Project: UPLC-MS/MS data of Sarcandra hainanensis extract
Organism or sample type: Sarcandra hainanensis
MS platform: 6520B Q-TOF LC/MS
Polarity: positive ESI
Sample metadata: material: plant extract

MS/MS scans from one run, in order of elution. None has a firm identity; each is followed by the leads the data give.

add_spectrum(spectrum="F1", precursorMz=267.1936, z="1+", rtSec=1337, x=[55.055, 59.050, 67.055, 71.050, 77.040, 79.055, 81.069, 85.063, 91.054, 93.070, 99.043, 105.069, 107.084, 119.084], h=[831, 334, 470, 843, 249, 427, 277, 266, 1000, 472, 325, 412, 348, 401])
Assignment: Ion formula probably C16H27O3+.

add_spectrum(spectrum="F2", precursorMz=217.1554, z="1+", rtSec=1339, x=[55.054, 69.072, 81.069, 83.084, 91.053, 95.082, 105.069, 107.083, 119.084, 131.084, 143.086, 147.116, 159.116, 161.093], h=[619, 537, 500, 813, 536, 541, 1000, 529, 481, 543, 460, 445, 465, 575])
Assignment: The ion is C15H21O+. A better scan would help confirm this.

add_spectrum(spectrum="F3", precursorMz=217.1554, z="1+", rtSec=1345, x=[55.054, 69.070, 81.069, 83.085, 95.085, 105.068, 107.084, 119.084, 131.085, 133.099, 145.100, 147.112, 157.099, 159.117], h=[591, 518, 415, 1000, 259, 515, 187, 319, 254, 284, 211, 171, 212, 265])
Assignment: The ion is C15H21O+. A better scan would help confirm this.

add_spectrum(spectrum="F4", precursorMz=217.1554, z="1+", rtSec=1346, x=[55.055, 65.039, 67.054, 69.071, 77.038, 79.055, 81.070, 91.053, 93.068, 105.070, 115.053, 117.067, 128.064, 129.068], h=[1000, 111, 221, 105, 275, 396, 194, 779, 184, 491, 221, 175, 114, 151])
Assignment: The ion is C15H21O+. A better scan would help confirm this.

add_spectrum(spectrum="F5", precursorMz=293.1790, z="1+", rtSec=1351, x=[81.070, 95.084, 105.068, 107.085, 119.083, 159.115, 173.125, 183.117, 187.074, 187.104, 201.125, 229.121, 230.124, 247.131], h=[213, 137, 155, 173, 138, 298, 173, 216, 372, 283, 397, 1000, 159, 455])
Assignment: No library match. No confident formula. Fragments with one fitting formula: 107.085 C8H11+, 81.070 C6H9+.

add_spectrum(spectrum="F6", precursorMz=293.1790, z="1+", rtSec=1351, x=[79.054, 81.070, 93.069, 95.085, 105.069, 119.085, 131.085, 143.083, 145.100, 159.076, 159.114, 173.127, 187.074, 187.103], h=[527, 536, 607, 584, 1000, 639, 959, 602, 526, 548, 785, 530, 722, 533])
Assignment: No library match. No confident formula. Fragments with one fitting formula: 95.085 C7H11+, 81.070 C6H9+, 79.054 C6H7+.

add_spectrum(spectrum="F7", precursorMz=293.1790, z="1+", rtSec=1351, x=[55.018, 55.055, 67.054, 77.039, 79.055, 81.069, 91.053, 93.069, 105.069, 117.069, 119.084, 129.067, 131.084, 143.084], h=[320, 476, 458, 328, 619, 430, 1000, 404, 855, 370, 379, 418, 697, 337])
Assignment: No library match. No confident formula. Fragments with one fitting formula: 105.069 C8H9+, 79.055 C6H7+, 77.039 C6H5+, 67.054 C5H7+, 55.055 C4H7+, 55.018 C3H3O+.

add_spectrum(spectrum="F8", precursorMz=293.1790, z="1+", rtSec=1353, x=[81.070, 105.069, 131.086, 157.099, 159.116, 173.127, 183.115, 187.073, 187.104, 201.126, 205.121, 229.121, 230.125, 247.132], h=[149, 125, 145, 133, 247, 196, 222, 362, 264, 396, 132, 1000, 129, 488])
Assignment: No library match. No confident formula. Fragments with one fitting formula: 105.069 C8H9+, 81.070 C6H9+.

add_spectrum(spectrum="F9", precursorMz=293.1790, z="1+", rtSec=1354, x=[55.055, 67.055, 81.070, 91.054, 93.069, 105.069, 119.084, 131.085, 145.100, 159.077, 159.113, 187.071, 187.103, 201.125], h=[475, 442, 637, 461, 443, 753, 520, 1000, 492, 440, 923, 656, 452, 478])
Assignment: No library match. No confident formula. Fragments with one fitting formula: 105.069 C8H9+, 93.069 C7H9+, 91.054 C7H7+, 81.070 C6H9+, 67.055 C5H7+, 55.055 C4H7+. Possible markers: 91.054 (benzyl or tropylium).

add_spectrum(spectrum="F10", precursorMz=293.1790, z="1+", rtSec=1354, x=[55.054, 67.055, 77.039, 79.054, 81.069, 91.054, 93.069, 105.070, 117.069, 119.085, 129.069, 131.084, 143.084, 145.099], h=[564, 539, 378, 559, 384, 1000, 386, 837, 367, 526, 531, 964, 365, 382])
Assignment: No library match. No confident formula. Fragments with one fitting formula: 117.069 C9H9+, 105.070 C8H9+, 91.054 C7H7+, 79.054 C6H7+, 77.039 C6H5+, 67.055 C5H7+, 55.054 C4H7+. Possible markers: 91.054 (benzyl or tropylium).

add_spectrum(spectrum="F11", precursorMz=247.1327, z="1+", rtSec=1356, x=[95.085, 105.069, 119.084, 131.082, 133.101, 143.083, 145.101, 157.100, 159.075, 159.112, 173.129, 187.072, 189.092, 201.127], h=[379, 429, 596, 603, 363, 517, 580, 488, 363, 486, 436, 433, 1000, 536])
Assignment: The ion is C15H19O3+.

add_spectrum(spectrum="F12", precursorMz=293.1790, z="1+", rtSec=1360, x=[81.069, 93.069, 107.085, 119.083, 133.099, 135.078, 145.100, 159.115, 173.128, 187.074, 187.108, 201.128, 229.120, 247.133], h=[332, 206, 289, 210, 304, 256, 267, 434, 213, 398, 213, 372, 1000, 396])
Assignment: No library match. No confident formula. Fragments with one fitting formula: 81.069 C6H9+.

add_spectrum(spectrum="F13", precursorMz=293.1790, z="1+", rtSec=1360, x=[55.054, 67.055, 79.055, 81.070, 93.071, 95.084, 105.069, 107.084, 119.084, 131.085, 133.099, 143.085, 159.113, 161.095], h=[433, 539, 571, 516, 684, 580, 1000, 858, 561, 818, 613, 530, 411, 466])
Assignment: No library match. No confident formula. Fragments with one fitting formula: 143.085 C11H11+, 93.071 C7H9+, 81.070 C6H9+, 79.055 C6H7+, 67.055 C5H7+, 55.054 C4H7+.

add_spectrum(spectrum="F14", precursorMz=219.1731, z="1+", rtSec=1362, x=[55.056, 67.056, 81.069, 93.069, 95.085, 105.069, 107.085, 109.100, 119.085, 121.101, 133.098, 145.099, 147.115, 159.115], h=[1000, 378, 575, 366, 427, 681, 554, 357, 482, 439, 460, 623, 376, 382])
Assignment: The ion is C15H23O+. Likely class: Prenol lipids.

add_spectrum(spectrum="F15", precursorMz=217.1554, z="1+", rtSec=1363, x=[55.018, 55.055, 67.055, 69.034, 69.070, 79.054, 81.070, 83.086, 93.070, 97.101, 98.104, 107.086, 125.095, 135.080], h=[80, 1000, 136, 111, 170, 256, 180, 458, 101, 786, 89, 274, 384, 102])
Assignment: Ion formula probably C15H21O+. Another ion of the same compound would help confirm this.

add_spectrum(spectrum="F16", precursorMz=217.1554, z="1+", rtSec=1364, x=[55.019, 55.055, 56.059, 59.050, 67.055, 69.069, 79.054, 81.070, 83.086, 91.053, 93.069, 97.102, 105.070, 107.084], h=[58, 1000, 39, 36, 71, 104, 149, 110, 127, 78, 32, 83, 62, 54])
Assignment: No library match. No confident formula. Fragments with one fitting formula: 97.102 C7H13+, 83.086 C6H11+, 81.070 C6H9+, 79.054 C6H7+, 69.069 C5H9+, 67.055 C5H7+, 55.055 C4H7+, 55.019 C3H3O+.

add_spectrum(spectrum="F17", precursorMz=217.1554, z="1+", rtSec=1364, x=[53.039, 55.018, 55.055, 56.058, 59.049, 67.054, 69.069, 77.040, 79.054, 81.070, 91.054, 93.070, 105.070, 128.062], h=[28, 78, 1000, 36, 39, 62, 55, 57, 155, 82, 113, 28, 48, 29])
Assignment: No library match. Tentative formulas, best first: C10H21N2O3+, score 0.10. Fragments with one fitting formula: 81.070 C6H9+, 79.054 C6H7+, 69.069 C5H9+, 67.054 C5H7+, 55.055 C4H7+, 55.018 C3H3O+.

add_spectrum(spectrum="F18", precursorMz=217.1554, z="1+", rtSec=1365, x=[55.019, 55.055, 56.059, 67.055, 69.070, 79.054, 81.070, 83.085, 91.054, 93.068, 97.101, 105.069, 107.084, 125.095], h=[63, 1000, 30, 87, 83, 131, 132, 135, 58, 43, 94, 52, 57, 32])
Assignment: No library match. Tentative formulas, best first: C10H21N2O3+, score 0.11. Fragments with one fitting formula: 97.101 C7H13+, 83.085 C6H11+, 81.070 C6H9+, 79.054 C6H7+, 69.070 C5H9+, 67.055 C5H7+, 55.055 C4H7+, 55.019 C3H3O+.

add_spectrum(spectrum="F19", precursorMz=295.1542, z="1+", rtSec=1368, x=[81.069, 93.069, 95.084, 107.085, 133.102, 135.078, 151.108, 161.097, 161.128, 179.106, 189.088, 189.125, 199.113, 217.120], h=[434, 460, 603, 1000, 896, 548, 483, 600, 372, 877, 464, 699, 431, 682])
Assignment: Ion C16H23O5+, likely [M+H]+ of C16H22O5; structure open.

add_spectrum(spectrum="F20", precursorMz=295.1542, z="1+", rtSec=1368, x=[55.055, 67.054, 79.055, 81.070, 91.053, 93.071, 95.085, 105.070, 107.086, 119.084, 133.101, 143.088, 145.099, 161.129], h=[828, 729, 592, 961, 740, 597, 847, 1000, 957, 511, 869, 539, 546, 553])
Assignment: Ion C16H23O5+, likely [M+H]+ of C16H22O5; structure open. A better scan would help confirm this.

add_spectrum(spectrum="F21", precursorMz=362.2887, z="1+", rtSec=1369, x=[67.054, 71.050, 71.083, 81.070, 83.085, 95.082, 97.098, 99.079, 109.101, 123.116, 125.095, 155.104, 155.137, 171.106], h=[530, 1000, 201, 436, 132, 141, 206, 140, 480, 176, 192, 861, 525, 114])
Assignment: A weak lead: FA 19:1;O3, C19H36O5, [M+NH4]+.

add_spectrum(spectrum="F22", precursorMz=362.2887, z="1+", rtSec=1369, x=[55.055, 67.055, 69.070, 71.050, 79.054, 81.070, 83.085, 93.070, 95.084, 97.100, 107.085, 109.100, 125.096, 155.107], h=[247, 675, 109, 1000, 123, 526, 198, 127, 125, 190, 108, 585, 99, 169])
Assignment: A weak lead: FA 18:1;O3 methyl ester, C19H36O5, [M+NH4]+.

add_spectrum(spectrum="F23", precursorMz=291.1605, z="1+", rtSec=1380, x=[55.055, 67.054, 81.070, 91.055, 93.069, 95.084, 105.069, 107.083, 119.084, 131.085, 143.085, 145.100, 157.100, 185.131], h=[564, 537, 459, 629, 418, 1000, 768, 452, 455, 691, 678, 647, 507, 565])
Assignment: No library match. No confident formula. Fragments with one fitting formula: 143.085 C11H11+, 105.069 C8H9+, 91.055 C7H7+, 81.070 C6H9+, 67.054 C5H7+, 55.055 C4H7+. Possible markers: 91.055 (benzyl or tropylium).

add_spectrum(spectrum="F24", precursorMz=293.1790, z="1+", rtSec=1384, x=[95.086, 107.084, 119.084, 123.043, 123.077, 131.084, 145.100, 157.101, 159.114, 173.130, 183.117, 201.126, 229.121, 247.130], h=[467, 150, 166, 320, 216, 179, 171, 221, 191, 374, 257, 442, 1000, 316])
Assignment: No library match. No confident formula. Fragments with one fitting formula: 157.101 C12H13+, 95.086 C7H11+.

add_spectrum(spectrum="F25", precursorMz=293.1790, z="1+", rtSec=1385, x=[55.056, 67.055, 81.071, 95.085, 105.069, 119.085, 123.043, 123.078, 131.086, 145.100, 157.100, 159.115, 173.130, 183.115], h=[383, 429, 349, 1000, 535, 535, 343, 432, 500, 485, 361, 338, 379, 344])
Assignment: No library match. No confident formula. Fragments with one fitting formula: 95.085 C7H11+, 81.071 C6H9+, 67.055 C5H7+.

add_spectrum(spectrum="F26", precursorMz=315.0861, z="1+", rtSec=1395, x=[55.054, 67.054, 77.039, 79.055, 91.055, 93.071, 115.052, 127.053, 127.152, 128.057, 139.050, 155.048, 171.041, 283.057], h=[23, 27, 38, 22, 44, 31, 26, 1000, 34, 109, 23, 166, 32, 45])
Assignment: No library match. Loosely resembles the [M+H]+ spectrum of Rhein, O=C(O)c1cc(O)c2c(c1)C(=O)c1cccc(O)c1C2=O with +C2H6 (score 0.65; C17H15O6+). Tentative formulas, best first: C18H11N4O2+, score 0.24.

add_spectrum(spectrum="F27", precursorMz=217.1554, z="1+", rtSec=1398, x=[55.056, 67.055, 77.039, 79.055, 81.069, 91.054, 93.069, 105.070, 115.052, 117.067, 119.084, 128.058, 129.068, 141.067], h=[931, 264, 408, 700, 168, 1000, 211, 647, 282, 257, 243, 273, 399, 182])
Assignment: The ion is C15H21O+. A better scan would help confirm this.

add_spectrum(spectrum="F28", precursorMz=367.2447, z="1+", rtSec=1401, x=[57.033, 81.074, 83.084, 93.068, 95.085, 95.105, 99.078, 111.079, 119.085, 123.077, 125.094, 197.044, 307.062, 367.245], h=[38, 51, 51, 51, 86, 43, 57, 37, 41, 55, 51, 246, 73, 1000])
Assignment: The ion is C21H35O5+. A better scan would help confirm this.

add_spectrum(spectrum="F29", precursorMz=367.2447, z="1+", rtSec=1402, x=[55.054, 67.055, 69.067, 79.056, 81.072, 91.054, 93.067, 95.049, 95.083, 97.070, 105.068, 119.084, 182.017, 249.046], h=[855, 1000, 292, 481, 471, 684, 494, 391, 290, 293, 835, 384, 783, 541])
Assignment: The ion is C21H35O5+. Much of the strong signal is not assigned to this ion.
